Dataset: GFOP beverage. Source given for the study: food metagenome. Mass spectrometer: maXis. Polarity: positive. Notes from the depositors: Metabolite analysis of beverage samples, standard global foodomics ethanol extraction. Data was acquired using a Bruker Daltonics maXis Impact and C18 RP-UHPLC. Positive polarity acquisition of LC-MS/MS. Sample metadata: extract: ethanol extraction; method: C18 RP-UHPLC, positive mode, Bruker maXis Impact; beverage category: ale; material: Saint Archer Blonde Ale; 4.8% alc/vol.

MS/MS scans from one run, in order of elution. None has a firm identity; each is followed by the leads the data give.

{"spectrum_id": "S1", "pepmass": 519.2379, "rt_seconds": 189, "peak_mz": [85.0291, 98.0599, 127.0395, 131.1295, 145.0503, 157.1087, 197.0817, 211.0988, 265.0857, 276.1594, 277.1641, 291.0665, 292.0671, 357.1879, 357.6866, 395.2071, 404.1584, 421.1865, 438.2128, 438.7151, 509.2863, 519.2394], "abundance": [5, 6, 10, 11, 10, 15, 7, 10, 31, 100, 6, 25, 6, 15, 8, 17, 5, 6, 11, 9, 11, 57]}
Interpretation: Low-mass fragments fit 157.1087 C6H13N4O+, 131.1295 C5H15N4+, 127.0395 C6H7O3+, 98.0599 C5H8NO+, 85.0291 C4H5O2+.

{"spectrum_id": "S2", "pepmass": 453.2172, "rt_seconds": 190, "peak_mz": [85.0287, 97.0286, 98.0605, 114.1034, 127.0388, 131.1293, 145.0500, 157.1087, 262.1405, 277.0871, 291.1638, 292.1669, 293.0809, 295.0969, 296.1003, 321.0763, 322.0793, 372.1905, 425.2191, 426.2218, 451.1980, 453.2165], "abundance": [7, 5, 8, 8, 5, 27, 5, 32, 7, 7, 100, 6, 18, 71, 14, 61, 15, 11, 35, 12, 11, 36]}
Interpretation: Neutral losses: C6H10O5 to 291.1638. Low-mass fragments fit 157.1087 C6H13N4O+, 131.1293 C5H15N4+, 98.0605 C5H8NO+, 85.0287 C4H5O2+.

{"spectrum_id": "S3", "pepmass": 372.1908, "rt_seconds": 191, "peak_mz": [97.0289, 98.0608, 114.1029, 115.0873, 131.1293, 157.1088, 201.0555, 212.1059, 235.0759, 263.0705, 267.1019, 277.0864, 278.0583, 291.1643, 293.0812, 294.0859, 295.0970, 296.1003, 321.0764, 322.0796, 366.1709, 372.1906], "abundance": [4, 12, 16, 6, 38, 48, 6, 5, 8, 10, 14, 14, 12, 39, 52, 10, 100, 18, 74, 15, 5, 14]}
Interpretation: Low-mass fragments fit 157.1088 C6H13N4O+, 131.1293 C5H15N4+, 115.0873 C5H11N2O+, 114.1029 C5H12N3+, 98.0608 C5H8NO+.

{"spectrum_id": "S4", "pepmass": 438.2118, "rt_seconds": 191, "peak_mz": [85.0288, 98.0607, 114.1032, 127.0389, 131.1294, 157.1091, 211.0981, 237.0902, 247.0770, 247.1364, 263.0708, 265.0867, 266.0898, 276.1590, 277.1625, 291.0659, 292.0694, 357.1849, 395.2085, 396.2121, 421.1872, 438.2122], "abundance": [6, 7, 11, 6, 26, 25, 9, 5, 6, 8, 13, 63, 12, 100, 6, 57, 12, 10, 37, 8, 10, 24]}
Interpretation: Neutral losses: C6H10O5 to 276.1590. Low-mass fragments fit 131.1294 C5H15N4+, 127.0389 C6H7O3+, 98.0607 C5H8NO+, 85.0288 C4H5O2+.

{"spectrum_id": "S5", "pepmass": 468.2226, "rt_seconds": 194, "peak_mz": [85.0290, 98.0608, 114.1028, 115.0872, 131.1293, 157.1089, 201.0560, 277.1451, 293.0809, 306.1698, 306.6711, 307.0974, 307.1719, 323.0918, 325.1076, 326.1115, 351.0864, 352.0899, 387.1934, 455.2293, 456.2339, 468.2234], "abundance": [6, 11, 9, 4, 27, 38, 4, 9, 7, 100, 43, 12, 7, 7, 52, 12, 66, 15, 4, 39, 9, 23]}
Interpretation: Neutral losses: C6H10O5 to 306.1698. Low-mass fragments fit 157.1089 C6H13N4O+, 131.1293 C5H15N4+, 114.1028 C5H12N3+, 98.0608 C5H8NO+, 85.0290 C4H5O2+.

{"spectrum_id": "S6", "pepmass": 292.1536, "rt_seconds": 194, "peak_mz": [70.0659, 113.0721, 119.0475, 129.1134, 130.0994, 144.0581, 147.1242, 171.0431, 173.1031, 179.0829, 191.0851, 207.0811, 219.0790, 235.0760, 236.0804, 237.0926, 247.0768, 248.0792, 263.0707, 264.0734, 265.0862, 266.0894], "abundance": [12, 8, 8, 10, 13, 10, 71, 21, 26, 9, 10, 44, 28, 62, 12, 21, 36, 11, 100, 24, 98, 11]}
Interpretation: Low-mass fragments fit 173.1031 C6H13N4O2+, 147.1242 C5H15N4O+, 129.1134 C5H13N4+, 70.0659 C4H8N+.

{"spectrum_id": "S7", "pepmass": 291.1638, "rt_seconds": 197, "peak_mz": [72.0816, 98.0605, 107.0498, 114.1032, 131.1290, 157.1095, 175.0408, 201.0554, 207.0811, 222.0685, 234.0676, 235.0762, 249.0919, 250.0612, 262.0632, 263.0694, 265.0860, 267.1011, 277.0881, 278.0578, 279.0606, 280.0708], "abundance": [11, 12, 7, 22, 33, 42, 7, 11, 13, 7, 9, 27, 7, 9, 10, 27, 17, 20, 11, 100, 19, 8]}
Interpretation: Low-mass fragments fit 131.1290 C5H15N4+.

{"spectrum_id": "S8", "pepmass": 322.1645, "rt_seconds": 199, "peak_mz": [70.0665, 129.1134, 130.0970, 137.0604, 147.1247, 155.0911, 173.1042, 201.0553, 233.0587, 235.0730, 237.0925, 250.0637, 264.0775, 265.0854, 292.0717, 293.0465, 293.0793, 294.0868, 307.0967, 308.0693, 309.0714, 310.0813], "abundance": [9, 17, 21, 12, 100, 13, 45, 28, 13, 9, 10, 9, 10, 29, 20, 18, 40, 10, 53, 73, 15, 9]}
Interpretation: Low-mass fragments fit 147.1247 C5H15N4O+, 137.0604 C8H9O2+, 129.1134 C5H13N4+.

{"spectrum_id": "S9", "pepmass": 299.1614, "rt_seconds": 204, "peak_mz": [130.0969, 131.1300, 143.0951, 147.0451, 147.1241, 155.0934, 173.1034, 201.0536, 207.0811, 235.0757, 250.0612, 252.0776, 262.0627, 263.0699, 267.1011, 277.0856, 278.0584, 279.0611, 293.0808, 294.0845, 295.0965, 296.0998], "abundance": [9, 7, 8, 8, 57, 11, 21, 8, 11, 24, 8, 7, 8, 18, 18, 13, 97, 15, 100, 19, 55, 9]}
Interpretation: Low-mass fragments fit 155.0934 C6H11N4O+, 147.1241 C5H15N4O+, 131.1300 C5H15N4+.

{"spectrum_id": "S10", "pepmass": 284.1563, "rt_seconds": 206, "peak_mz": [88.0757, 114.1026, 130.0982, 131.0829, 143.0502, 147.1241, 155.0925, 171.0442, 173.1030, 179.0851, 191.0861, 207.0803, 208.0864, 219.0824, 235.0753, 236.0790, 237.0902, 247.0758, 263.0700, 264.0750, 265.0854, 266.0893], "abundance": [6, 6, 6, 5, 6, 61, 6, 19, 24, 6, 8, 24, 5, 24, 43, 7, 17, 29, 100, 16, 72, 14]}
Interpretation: Low-mass fragments fit 147.1241 C5H15N4O+, 114.1026 C5H12N3+, 88.0757 C4H10NO+.

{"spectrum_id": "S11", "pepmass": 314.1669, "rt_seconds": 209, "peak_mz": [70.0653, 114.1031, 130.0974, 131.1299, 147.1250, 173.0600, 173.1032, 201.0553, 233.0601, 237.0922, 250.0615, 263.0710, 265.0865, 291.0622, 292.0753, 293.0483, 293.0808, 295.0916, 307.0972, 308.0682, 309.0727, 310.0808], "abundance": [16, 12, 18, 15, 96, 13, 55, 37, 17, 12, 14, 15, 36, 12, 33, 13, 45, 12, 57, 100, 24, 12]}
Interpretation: Low-mass fragments fit 147.1250 C5H15N4O+, 131.1299 C5H15N4+, 130.0974 C5H12N3O+, 114.1031 C5H12N3+, 70.0653 C4H8N+. Often a marker: 70.0653 (proline immonium); isomers are possible.

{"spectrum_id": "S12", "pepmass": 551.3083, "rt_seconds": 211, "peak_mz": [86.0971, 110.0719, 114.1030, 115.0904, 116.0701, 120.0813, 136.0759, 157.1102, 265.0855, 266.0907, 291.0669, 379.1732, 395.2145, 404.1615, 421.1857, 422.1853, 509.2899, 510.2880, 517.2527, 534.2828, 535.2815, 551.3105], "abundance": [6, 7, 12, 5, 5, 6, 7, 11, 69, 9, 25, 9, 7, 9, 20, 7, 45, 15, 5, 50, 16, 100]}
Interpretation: Tentatively Hordatine A, NC(N)=NCCCCNC(=O)C=Cc1ccc2c(c1)C(C(=O)NCCCCN=C(N)N)C(c1ccc(O)cc1)O2 (C28H38N8O4, [M+H]+).
Annotated peaks: m/z 551.3105 C28H39N8O4+ (precursor); m/z 534.2828 C28H36N7O4+ (NH3 lost); m/z 509.2899 C27H37N6O4+ (CH2N2 lost); m/z 421.1857 C21H23N7O3+•; m/z 404.1615 C23H22N3O4+; m/z 395.2145 C16H27N8O4+; m/z 136.0759 C8H10NO+; m/z 120.0813 C8H10N+; m/z 116.0701 C5H10NO2+; m/z 114.1030 C5H12N3+; m/z 110.0719 C5H8N3+; m/z 86.0971 C5H12N+
Possible structures for C28H38N8O4 [M+H]+ (probability): Hordatine A, NC(N)=NCCCCNC(=O)C=Cc1ccc2c(c1)C(C(=O)NCCCCN=C(N)N)C(c1ccc(O)cc1)O2 66%; NNC=NCCCCNC(=O)C=Cc1ccc2c(c1)C(C(=O)NCCCCN=CNN)C(c1ccc(O)cc1)O2 4%; other 30%

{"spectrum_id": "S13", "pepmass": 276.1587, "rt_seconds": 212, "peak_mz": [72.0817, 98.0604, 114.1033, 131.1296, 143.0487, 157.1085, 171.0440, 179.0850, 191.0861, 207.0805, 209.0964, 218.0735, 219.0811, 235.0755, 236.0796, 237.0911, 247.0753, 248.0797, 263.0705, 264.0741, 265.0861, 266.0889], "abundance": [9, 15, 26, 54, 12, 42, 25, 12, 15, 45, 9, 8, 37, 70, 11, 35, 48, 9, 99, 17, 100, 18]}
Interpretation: Low-mass fragments fit 157.1085 C6H13N4O+, 131.1296 C5H15N4+, 98.0604 C5H8NO+.

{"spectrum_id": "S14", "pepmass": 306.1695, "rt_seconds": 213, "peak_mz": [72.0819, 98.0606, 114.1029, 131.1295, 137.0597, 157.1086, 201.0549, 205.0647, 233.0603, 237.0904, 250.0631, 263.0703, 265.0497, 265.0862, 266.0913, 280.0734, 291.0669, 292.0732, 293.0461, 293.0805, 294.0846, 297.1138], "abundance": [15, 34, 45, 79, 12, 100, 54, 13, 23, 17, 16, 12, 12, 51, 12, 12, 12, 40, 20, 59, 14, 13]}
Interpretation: Low-mass fragments fit 157.1086 C6H13N4O+, 131.1295 C5H15N4+, 114.1029 C5H12N3+, 98.0606 C5H8NO+.

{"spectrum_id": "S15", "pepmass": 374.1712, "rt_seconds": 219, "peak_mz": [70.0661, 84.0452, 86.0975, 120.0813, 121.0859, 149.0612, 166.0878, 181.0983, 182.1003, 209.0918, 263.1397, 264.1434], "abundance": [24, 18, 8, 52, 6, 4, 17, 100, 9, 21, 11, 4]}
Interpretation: C19H24N3O5+; most likely C19H23N3O5 as [M+H]+. No structure assigned.
Annotated peaks: m/z 263.1397 C14H19N2O3+; m/z 209.0918 C10H13N2O3+; m/z 181.0983 C9H13N2O2+; m/z 120.0813 C8H10N+; m/z 86.0975 C5H12N+; m/z 84.0452 C4H6NO+; m/z 70.0661 C4H8N+
Possible structures for C19H23N3O5 [M+H]+ (probability): O=C1CCC(C(=O)N2CCCC2C(=O)NC(Cc2ccccc2)C(=O)O)N1 (in silico) 12%; O=C1CCC(C(=O)NC(Cc2ccccc2)C(=O)N2CCCC2C(=O)O)N1 5%; other 83%

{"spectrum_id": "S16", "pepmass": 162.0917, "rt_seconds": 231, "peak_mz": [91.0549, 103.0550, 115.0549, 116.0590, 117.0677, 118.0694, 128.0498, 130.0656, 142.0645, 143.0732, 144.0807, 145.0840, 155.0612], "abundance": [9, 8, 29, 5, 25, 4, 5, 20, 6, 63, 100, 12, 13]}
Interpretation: [M+H]+ of C10H11NO, probably Indole-3-ethanol, OCCc1c[nH]c2ccccc12.
Annotated peaks: m/z 144.0807 C10H10N+ (H2O lost); m/z 143.0732 C10H9N+•; m/z 130.0656 C9H8N+ indolylmethyl (quinolinium); m/z 128.0498 C9H6N+ (CH6O lost); m/z 115.0549 C9H7+ (CH5NO lost); m/z 103.0550 C8H7+ (C2H5NO lost); m/z 91.0549 C7H7+ (C3H5NO lost)
Possible structures for C10H11NO [M+H]+ (probability): Indole-3-ethanol, OCCc1c[nH]c2ccccc12 77%; other 23%

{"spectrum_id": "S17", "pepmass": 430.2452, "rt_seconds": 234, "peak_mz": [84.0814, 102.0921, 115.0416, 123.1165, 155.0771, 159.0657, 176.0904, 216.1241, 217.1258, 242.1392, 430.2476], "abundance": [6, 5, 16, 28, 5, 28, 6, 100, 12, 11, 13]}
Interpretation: [M+H]+ of C21H35NO8, probably COC(=O)CCC(=O)OCCN1C(C)(C)CC(OC(=O)CCC(=O)OC)CC1(C)C. Class: Carboxylic acids and derivatives.
Annotated peaks: m/z 430.2476 C21H36NO8+ (precursor); m/z 242.1392 C12H20NO4+; m/z 216.1241 C10H18NO4+; m/z 159.0657 C7H11O4+ from *CCOC(=O)CCC(=O)OC; m/z 123.1165 C9H15+; m/z 115.0416 C8H5N+•; m/z 102.0921 C5H12NO+; m/z 84.0814 C5H10N+ tetrahydropyridinium (piperidine type)
Possible structures for C21H35NO8 [M+H]+ (probability): COC(=O)CCC(=O)OCCN1C(C)(C)CC(OC(=O)CCC(=O)OC)CC1(C)C 78%; other 22%

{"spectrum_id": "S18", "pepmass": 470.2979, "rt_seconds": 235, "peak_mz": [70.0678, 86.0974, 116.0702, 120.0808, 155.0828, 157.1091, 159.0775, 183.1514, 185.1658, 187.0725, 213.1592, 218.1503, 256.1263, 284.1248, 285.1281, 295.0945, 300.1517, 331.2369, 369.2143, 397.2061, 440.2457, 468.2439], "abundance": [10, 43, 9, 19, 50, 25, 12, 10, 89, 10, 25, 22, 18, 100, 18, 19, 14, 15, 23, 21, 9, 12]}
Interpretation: Tentative composition C22H40N5O6+. The call may need more than this one scan.
Annotated peaks: m/z 369.2143 C17H29N4O5+; m/z 284.1248 C12H18N3O5+; m/z 256.1263 C6H18N5O6+; m/z 218.1503 C9H20N3O3+; m/z 187.0725 C7H11N2O4+; m/z 185.1658 C10H21N2O+; m/z 159.0775 C6H11N2O3+; m/z 157.1091 C6H13N4O+; m/z 155.0828 C7H11N2O2+; m/z 120.0808 C8H10N+; m/z 116.0702 C5H10NO2+; m/z 86.0974 C5H12N+

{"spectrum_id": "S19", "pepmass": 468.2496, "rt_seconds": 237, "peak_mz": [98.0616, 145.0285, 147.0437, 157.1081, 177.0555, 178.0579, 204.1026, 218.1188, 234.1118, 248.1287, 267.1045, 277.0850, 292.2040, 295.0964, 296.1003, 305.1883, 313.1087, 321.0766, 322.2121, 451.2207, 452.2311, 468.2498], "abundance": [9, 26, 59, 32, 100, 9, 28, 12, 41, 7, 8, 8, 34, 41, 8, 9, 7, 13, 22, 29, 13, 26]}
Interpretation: Tentatively COc1cc(C=CC(=O)NCCCCNCCCNC(=O)C=Cc2ccc(O)cc2)ccc1O or a related isomer (C26H33N3O5, [M+H]+).
Annotated peaks: m/z 468.2498 C26H34N3O5+ (precursor); m/z 452.2311 C26H32N2O5+•; m/z 322.2121 C17H28N3O3+; m/z 313.1087 C18H17O5+; m/z 295.0964 C18H15O4+; m/z 292.2040 C18H28O3+•; m/z 248.1287 C14H18NO3+; m/z 218.1188 C13H16NO2+; m/z 204.1026 C12H14NO2+; m/z 177.0555 C10H9O3+; m/z 147.0437 C9H7O2+; m/z 145.0285 C9H5O2+
Possible structures for C26H33N3O5 [M+H]+ (probability): COc1cc(C=CC(=O)NCCCCNCCCNC(=O)C=Cc2ccc(O)cc2)ccc1O 4%; COc1cc(C=CC(=O)NCCCN(CCCCN)C(=O)C=Cc2ccc(O)cc2)ccc1O 4%; COc1cc(C=CC(=O)NCCCNCCCCNC(=O)C=Cc2ccc(O)cc2)ccc1O 3%; COc1cc(C=CC(=O)N(CCCCN)CCCNC(=O)C=Cc2ccc(O)cc2)ccc1O 3%; other 86%

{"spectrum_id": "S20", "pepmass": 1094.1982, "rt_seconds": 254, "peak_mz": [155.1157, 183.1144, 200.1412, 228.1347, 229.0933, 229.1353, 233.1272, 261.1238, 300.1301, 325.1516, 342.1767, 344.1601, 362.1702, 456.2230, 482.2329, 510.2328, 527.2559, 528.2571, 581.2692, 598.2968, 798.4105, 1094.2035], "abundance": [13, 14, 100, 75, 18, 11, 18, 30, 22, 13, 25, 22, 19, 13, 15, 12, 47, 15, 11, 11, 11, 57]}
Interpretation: Unknown.

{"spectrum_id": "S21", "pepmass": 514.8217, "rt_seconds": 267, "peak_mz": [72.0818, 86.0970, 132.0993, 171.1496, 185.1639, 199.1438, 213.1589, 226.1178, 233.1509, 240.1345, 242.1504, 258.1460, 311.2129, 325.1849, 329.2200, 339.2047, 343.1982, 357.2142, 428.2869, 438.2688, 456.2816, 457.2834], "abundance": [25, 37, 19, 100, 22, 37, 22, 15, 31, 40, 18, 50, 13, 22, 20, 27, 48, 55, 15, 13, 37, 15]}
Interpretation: Low-mass fragments fit 171.1496 C9H19N2O+, 86.0970 C5H12N+. Often a marker: 86.0970 (leucine or isoleucine immonium); isomers are possible.

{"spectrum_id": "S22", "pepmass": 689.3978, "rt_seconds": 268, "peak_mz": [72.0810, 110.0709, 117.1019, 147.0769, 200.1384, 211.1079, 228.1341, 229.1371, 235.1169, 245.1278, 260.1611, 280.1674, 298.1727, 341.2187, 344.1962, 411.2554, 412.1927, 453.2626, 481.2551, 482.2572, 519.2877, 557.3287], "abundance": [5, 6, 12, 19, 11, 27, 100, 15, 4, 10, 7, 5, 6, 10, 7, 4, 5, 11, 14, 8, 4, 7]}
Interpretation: Low-mass fragments fit 147.0769 C5H11N2O3+, 117.1019 C5H13N2O+, 110.0709 C5H8N3+, 72.0810 C4H10N+.
